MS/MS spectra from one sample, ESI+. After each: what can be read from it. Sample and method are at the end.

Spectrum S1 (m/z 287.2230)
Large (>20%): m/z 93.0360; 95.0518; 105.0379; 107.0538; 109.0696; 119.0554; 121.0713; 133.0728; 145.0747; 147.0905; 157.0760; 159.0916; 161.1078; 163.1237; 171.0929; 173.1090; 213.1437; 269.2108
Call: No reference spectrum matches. Formula: undetermined. Mass differences fit H2O to 269.2108. Low-mass fragments fit 161.1078 C10H13N2+, 159.0916 C10H11N2+, 157.0760 C10H9N2+. Retention time: 7.3 min.

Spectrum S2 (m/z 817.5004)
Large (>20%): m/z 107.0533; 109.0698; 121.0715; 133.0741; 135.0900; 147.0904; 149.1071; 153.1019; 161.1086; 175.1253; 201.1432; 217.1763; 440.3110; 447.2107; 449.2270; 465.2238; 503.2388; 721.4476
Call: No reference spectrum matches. Formula: undetermined. Low-mass fragments fit 153.1019 C8H13N2O+, 149.1071 C9H13N2+. Retention time: 7.0 min.

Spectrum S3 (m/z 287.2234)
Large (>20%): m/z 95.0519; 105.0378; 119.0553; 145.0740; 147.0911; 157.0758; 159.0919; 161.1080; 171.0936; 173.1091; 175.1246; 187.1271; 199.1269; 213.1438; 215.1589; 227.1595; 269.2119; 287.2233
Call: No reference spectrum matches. Formula: undetermined. Mass differences fit H2O to 269.2119. Low-mass fragments fit 159.0919 C10H11N2+, 157.0758 C10H9N2+, 147.0911 C9H11N2+. Retention time: 7.1 min.

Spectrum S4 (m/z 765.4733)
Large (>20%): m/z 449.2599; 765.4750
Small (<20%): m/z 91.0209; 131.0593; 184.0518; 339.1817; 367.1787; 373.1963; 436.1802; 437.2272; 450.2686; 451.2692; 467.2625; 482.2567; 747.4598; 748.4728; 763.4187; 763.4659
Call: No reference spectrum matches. Formula: undetermined. Mass differences fit H2O to 747.4598. Retention time: 7.1 min.

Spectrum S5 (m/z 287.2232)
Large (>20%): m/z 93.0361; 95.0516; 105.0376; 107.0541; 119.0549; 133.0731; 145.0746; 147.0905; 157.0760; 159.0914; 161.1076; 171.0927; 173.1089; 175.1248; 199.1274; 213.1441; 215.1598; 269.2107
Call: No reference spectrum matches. Formula: undetermined. Low-mass fragments fit 161.1076 C10H13N2+, 159.0914 C10H11N2+, 157.0760 C10H9N2+. Retention time: 7.1 min.

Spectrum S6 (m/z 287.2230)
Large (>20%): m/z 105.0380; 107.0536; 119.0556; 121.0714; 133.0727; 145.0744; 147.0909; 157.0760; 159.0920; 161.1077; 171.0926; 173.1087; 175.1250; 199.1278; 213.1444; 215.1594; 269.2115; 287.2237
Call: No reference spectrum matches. Formula: undetermined. Mass differences fit H2O to 269.2115. Low-mass fragments fit 161.1077 C10H13N2+, 159.0920 C10H11N2+, 157.0760 C10H9N2+. Retention time: 7.1 min.

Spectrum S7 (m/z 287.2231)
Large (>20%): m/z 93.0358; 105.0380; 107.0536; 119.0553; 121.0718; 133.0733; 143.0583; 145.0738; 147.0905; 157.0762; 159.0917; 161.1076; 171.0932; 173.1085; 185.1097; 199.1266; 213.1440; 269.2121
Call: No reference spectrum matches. Formula: undetermined. Mass differences fit H2O to 269.2121. Low-mass fragments fit 161.1076 C10H13N2+, 159.0917 C10H11N2+, 157.0762 C10H9N2+. Retention time: 7.3 min.

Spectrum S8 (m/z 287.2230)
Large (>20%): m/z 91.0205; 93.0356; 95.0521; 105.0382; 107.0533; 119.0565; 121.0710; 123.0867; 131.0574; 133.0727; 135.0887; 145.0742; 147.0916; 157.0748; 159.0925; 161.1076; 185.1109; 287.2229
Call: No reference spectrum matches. Formula: undetermined. Low-mass fragments fit 161.1076 C10H13N2+, 147.0916 C9H11N2+. Retention time: 7.2 min.

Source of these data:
Sample origin: Sarcophyton glaucum
Mass spectrometer: maXis
Extract: dichloromethane-methanol (1:1)
Latitude and longitude as deposited: 7.18 N, 134.36 E
Material: soft coral tissue, dried
Method: C18 reverse phase, ESI positive, maXis
Genotype: clade F
Dataset: Sarcophyton coral samples from Palau
